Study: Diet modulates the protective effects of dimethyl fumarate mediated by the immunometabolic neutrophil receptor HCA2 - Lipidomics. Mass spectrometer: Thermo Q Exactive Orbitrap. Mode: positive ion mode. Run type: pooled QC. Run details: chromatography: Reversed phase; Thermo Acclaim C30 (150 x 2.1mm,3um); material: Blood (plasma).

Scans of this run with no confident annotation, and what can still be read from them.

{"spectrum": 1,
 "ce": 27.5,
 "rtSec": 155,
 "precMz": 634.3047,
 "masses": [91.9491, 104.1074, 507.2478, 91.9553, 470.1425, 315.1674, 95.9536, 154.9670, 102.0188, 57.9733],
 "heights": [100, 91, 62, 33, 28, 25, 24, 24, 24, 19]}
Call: No confident formula. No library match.

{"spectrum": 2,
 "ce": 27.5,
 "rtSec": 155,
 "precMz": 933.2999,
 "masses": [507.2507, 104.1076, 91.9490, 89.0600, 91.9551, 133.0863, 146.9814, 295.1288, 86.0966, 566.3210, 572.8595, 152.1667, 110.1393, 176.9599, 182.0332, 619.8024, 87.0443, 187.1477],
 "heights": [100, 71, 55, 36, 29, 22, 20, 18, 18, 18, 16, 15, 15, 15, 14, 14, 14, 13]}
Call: No confident formula. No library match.

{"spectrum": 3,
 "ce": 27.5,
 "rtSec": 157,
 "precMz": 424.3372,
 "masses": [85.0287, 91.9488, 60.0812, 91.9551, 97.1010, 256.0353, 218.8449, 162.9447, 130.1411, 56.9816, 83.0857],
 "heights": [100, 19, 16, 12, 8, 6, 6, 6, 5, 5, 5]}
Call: No confident formula. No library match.

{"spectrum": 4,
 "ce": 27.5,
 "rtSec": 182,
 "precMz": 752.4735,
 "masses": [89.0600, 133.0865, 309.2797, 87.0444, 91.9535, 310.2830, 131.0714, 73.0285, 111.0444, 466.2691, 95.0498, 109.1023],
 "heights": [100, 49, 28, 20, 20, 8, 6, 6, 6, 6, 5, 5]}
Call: No confident formula. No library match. The spectrum may be mixed.

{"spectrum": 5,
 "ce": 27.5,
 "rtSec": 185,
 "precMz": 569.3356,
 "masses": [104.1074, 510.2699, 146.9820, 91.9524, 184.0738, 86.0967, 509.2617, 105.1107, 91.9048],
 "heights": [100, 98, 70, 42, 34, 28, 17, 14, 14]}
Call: No confident formula. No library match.

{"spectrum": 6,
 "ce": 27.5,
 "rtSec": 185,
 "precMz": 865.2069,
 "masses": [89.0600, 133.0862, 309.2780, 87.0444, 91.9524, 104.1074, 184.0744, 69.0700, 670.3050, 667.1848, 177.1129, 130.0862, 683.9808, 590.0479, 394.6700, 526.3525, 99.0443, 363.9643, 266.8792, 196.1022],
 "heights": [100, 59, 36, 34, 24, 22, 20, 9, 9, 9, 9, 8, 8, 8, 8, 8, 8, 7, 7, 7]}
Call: No confident formula. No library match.

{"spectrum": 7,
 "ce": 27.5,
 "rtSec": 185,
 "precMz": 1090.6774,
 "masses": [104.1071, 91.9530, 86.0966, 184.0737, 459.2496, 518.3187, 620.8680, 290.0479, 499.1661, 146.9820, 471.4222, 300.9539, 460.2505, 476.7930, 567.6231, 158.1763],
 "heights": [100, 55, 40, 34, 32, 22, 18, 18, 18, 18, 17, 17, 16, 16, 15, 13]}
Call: No confident formula. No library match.

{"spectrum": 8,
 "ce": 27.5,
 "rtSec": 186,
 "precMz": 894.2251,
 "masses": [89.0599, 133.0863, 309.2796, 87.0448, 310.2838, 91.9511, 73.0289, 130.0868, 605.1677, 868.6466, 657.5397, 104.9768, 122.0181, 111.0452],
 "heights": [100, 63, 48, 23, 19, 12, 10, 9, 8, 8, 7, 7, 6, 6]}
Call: No confident formula. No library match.
